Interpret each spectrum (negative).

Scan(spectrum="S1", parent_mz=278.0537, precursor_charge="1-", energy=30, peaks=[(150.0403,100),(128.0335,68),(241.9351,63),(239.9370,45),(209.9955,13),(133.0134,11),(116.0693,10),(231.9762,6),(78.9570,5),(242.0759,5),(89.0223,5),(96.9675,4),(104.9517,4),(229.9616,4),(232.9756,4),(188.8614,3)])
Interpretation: Ion formula probably C9H13ClN3O5-. This ion alone may not settle the call. Much of the strong signal is not assigned to this ion. Elutes at 1.8 min.

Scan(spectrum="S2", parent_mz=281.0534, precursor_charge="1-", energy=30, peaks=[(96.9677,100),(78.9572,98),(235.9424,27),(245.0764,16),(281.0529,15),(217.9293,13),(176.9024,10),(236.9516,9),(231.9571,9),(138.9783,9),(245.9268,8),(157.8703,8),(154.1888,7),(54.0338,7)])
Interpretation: Reads as inorganic or metal-containing ion. Confidence 0.80. Elutes at 1.8 min.

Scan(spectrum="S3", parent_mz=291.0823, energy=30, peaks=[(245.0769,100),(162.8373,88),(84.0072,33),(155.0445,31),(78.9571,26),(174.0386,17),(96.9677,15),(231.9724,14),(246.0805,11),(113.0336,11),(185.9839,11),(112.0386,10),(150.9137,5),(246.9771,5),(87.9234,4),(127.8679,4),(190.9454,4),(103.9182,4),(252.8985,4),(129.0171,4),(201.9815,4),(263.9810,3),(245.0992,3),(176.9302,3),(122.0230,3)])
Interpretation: The ion is C10H15N2O8-. Elutes at 1.8 min.

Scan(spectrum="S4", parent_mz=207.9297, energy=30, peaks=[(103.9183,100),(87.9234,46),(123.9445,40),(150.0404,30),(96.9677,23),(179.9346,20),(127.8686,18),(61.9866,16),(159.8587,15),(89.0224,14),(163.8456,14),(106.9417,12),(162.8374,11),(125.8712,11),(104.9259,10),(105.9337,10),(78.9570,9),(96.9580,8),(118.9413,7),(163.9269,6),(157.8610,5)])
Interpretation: Reads as inorganic or metal-containing ion. Confidence 0.80. Elutes at 1.9 min.

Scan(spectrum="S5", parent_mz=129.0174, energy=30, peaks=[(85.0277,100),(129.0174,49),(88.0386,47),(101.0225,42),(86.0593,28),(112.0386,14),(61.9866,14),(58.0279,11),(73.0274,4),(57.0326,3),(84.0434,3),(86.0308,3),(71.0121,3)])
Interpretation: Neutral losses: CO to 101.0225, CO2 to 85.0277. The spectrum may be mixed. Elutes at 2.0 min.

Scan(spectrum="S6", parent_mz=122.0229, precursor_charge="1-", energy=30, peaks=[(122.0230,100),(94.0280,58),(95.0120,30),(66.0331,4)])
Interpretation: Neutral losses: HCN to 95.0120, CO to 94.0280. Elutes at 2.0 min.

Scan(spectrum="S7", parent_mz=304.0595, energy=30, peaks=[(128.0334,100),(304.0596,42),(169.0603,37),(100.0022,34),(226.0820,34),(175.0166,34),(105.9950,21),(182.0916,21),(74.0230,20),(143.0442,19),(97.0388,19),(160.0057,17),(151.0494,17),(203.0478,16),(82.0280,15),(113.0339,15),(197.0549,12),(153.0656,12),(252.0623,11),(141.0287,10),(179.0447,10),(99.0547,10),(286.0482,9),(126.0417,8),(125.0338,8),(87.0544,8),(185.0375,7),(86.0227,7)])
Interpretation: Likely formula C10H15N3O6S ([M-H]-, ion C10H14N3O6S-). Elutes at 2.0 min.

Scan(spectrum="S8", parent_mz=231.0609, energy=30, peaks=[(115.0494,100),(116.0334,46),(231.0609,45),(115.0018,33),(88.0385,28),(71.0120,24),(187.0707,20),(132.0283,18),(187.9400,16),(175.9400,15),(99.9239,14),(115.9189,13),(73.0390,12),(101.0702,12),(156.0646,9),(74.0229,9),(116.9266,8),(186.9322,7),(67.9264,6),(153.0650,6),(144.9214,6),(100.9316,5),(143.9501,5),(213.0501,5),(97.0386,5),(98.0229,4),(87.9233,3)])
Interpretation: Ion formula probably C8H11N2O6-. Elutes at 2.1 min.

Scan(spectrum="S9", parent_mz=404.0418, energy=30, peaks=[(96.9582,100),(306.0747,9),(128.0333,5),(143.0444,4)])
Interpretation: Ranked ion formulas (unconfirmed): C19H15FNO4S2-, score 0.51. If right, neutral C19H16FNO4S2, [M-H]-. The spectrum may be mixed. Elutes at 2.1 min.

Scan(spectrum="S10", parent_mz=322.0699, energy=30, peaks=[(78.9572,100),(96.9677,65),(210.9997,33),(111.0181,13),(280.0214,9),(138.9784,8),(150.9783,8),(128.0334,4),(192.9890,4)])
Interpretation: Ion formula probably C10H16N3O7S-. This ion alone may not settle the call. Much of the strong signal is not assigned to this ion. Elutes at 2.1 min.

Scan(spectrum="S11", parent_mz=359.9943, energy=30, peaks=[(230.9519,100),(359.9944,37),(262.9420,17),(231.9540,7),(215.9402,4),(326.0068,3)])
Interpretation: Reads as inorganic or metal-containing ion. Confidence 0.80. Elutes at 2.1 min.

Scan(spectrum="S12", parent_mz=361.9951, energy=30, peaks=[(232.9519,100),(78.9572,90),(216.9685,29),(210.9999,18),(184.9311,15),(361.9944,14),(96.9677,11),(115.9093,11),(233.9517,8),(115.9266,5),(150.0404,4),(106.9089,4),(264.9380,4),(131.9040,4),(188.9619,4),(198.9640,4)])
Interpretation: Reads as inorganic or metal-containing ion. Confidence 0.80. Elutes at 2.1 min.

Scan(spectrum="S13", parent_mz=338.0649, precursor_charge="1-", energy=30, peaks=[(128.0334,100),(272.0877,71,"C10H14N3O6- (loss of H2O2S)"),(338.0654,68,"C10H16N3O8S- (precursor)"),(143.0444,60,"C5H7N2O3-"),(145.0600,48,"C5H9N2O3-"),(181.0602,40,"C8H9N2O3-"),(96.9677,33),(256.0930,31,"C10H14N3O5- (loss of H2O3S)"),(199.0706,28,"C8H11N2O4-"),(74.0229,27),(263.0334,21,"C8H11N2O6S- (loss of C2H5NO2)"),(254.0771,20,"C10H12N3O5- (loss of H4O3S)"),(274.1034,19,"C10H16N3O6- (loss of O2S)"),(86.0229,19),(123.0545,18),(212.1029,18,"C9H14N3O3-"),(209.0221,18,"C5H9N2O5S-"),(320.0543,17,"C10H14N3O7S- (loss of H2O)"),(155.0811,15,"C7H11N2O2-"),(179.0442,15,"C8H7N2O3-"),(210.0867,13,"C9H12N3O3-"),(241.0102,12),(78.9574,12),(141.0649,11),(101.0701,11),(127.0496,10,"C5H7N2O2-"),(71.0122,10),(167.0449,9,"C7H7N2O3-")])
Interpretation: The ion is C10H16N3O8S-. Class: Carboxylic acids and derivatives. Confidence 0.96. Elutes at 2.1 min.

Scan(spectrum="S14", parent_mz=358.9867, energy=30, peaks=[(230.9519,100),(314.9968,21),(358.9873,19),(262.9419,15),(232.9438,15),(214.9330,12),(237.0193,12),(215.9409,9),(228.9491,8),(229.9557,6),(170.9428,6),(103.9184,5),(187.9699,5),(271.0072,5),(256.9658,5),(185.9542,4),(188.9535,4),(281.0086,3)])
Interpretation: Reads as inorganic or metal-containing ion. Confidence 0.80. Elutes at 2.1 min.

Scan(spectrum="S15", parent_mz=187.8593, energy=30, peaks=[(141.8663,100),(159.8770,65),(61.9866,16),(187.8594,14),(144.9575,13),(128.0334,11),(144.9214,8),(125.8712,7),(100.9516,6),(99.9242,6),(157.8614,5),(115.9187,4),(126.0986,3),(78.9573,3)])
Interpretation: Reads as inorganic or metal-containing ion. Confidence 0.80. The spectrum may be mixed. Elutes at 2.2 min.

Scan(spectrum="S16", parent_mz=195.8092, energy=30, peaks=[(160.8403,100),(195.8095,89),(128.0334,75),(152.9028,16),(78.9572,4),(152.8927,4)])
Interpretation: Reads as inorganic or metal-containing ion. Confidence 0.80. Elutes at 2.2 min.

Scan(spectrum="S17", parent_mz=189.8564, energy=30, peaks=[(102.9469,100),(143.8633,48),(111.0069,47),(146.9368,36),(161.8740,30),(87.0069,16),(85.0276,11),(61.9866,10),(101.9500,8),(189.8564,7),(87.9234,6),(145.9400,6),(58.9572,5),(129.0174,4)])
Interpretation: Reads as inorganic or metal-containing ion. Confidence 0.80. Elutes at 2.2 min.

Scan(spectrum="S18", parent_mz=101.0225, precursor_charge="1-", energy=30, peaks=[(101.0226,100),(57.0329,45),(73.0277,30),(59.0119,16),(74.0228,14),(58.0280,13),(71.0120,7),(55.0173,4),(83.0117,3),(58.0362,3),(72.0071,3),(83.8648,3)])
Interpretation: Neutral losses: CO to 73.0277, CH2O to 71.0120, C2H2O to 59.0119, CO2 to 57.0329. Elutes at 2.3 min.

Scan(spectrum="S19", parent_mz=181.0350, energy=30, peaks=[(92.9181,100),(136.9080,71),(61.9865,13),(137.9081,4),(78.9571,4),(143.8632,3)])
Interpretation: Reads as inorganic or metal-containing ion. Confidence 0.80. Elutes at 2.3 min.

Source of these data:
Species: Homo sapiens
Study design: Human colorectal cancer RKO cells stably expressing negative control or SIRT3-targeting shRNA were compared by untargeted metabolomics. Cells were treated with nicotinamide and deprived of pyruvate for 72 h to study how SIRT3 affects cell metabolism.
This injection: material: colorectal cancer cells; strain: RKO; genotype: SIRT3 knockdown (shSIRT3); method: negative mode, HSS T3 reversed phase; time: 72 h pyruvate deprivation; treatment: nicotinamide 10 mM for 6 h, then pyruvate deprivation
Data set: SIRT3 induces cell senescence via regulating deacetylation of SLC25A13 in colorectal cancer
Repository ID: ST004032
